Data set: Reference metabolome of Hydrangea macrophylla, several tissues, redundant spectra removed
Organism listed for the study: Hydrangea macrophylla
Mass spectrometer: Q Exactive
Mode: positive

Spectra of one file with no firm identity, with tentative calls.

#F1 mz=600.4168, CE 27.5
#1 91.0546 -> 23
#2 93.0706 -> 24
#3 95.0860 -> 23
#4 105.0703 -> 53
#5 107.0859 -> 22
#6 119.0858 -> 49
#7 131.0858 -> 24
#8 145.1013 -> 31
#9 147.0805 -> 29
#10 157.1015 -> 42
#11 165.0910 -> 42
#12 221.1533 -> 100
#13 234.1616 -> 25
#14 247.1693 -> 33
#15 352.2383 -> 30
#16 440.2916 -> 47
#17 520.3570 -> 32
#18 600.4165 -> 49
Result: Fragments with one fitting formula: 157.1015 C12H13+, 147.0805 C10H11O+, 145.1013 C11H13+, 131.0858 C10H11+, 119.0858 C9H11+, 107.0859 C8H11+, 105.0703 C8H9+, 95.0860 C7H11+, 93.0706 C7H9+, 91.0546 C7H7+. Commonly read as 91.0546 (benzyl or tropylium), though other structures fit.

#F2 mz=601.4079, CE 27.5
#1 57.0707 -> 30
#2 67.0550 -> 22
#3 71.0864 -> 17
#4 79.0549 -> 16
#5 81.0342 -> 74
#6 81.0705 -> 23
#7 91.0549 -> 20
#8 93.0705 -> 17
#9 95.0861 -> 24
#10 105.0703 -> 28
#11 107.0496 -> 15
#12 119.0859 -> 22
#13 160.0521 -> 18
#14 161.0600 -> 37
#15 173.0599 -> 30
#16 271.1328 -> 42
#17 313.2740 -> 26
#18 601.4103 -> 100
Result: Fragments with one fitting formula: 119.0859 C9H11+, 107.0496 C7H7O+, 105.0703 C8H9+, 95.0861 C7H11+, 93.0705 C7H9+, 91.0549 C7H7+, 81.0705 C6H9+. Commonly read as 91.0549 (benzyl or tropylium), though other structures fit.

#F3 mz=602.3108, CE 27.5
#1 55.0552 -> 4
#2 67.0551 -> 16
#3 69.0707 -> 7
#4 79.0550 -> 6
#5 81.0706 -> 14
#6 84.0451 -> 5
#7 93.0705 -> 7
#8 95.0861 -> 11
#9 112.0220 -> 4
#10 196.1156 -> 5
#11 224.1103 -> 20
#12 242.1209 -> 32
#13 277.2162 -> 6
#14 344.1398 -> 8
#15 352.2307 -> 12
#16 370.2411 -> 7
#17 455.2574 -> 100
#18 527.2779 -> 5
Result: Fragments with one fitting formula: 95.0861 C7H11+, 93.0705 C7H9+.

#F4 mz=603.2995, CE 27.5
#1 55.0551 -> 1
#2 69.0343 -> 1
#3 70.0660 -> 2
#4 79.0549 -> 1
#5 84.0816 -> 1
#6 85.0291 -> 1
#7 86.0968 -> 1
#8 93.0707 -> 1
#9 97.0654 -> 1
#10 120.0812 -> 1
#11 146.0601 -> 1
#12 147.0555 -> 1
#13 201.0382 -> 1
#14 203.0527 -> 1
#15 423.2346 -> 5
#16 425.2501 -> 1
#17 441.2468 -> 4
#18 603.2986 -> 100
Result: Neutral losses: C6H10O5 to 441.2468. Fragments with one fitting formula: 146.0601 C9H8NO+, 120.0812 C8H10N+, 97.0654 C6H9O+, 86.0968 C5H12N+, 85.0291 C4H5O2+. Commonly read as 86.0968 (leucine or isoleucine immonium), though other structures fit.

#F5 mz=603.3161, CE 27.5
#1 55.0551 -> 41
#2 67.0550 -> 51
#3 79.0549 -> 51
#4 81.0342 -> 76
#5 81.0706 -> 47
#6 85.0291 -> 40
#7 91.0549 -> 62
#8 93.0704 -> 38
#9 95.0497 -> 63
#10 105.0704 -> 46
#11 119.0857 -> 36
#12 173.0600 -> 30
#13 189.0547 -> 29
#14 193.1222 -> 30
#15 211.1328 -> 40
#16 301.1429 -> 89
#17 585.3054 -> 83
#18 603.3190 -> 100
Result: Best ion formula, uncertain: C33H47O10+. Confidence 0.81.
Peak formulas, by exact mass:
  m/z 55.0551 C4H7+
  m/z 67.0550 C5H7+
  m/z 79.0549 C6H7+
  m/z 81.0342 C5H5O+
  m/z 81.0706 C6H9+
  m/z 85.0291 C4H5O2+
  m/z 91.0549 C7H7+
  m/z 93.0704 C7H9+
  m/z 95.0497 C6H7O+
  m/z 105.0704 C8H9+
  m/z 119.0857 C9H11+
  m/z 173.0600 C11H9O2+
  m/z 189.0547 C11H9O3+
  m/z 193.1222 C12H17O2+
  m/z 211.1328 C12H19O3+
  m/z 603.3190 precursor

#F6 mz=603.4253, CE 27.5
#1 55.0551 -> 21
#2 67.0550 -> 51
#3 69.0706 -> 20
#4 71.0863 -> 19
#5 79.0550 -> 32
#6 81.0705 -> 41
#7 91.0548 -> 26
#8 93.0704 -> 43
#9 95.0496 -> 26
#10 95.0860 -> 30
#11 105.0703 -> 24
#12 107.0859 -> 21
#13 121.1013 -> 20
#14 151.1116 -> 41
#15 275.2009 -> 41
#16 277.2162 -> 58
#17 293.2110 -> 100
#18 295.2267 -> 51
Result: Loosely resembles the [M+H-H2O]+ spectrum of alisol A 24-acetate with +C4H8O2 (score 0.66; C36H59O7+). Tentative formulas, best first: C36H59O7+ (77% of fragment height). If right, neutral C36H58O7, [M+H]+. If C36H59O7+: fragment formulas: 295.2267 C18H31O3+, 293.2110 C18H29O3+, 277.2162 C18H29O2+, 275.2009 C18H27O2+, 151.1116 C10H15O+, 121.1013 C9H13+, 107.0859 C8H11+, 105.0703 C8H9+, 95.0860 C7H11+, 95.0496 C6H7O+, 93.0704 C7H9+, 91.0548 C7H7+, 81.0705 C6H9+, 79.0550 C6H7+, 71.0863 C5H11+, 69.0706 C5H9+, 67.0550 C5H7+, 55.0551 C4H7+.

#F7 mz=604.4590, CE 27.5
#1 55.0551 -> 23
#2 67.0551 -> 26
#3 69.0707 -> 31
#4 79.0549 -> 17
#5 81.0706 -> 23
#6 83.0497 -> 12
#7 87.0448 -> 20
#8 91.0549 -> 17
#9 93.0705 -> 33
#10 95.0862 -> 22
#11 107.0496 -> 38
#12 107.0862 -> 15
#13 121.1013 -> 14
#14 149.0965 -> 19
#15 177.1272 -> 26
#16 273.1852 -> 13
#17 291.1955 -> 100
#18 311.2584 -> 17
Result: Ion C36H62NO6+, likely [M+NH4]+ of C36H58O6; structure open. Confidence 0.87.
Peak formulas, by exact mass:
  m/z 55.0551 C4H7+
  m/z 67.0551 C5H7+
  m/z 69.0707 C5H9+
  m/z 79.0549 C6H7+
  m/z 81.0706 C6H9+
  m/z 83.0497 C5H7O+
  m/z 87.0448 C4H7O2+
  m/z 91.0549 C7H7+
  m/z 93.0705 C7H9+
  m/z 95.0862 C7H11+
  m/z 107.0496 C7H7O+
  m/z 107.0862 C8H11+
  m/z 121.1013 C9H13+
  m/z 149.0965 C10H13O+
  m/z 177.1272 C12H17O+
  m/z 273.1852 C18H25O2+
  m/z 291.1955 C18H27O3+
  m/z 311.2584 C19H35O3+

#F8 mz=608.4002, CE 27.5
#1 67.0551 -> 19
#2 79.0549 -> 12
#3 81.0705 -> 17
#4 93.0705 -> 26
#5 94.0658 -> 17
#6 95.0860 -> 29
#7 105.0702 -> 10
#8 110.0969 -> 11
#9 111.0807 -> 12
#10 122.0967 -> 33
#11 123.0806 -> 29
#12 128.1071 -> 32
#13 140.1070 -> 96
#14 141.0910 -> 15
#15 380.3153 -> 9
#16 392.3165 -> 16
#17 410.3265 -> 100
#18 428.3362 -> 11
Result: Fragments with one fitting formula: 141.0910 C8H13O2+, 140.1070 C8H14NO+, 128.1071 C7H14NO+, 123.0806 C8H11O+, 122.0967 C8H12N+, 111.0807 C7H11O+, 110.0969 C7H12N+, 105.0702 C8H9+, 95.0860 C7H11+, 94.0658 C6H8N+, 93.0705 C7H9+, 81.0705 C6H9+.
